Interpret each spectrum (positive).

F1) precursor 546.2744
strong (>30%): 412.287 [C23H42NO3S+ (loss of C3H2O6)] 430.297 [C23H44NO4S+ (loss of C3O5)] 448.307 [C26H42NO5+ (loss of H2O4S)] 337.255 [C21H37OS+]
medium (5-30%): 319.246 431.298 413.291 227.144 133.098 173.135 [C10H21S+]
Which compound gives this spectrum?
Ion C26H44NO9S+, likely [M+H]+ of C26H43NO9S; structure open. Confidence 0.90. Elutes at 4.4 min.

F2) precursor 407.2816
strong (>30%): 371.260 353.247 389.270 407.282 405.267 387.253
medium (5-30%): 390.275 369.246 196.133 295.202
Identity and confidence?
Composition C24H39O5+; not identified further. A better scan would help confirm this. Elutes at 4.4 min.

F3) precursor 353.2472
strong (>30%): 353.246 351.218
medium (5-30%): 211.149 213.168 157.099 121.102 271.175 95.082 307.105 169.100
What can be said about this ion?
Ion formula probably C24H33O2+. A better scan would help confirm this. Some main peaks are unassigned, so the spectrum may be mixed. Elutes at 4.3 min.

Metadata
Organism: Mus musculus
Mass spectrometer: maXis
Preparation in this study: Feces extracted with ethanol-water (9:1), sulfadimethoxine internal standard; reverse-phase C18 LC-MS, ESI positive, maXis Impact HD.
Extract: ethanol-water (9:1)
Health: obese no IgA
Genotype: Iga knockout
Method: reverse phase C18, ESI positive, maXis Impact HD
Material: feces
Antibiotics: none
Treatment: high-fat diet
Time: 6 months
Strain: C57Bl/6
Project: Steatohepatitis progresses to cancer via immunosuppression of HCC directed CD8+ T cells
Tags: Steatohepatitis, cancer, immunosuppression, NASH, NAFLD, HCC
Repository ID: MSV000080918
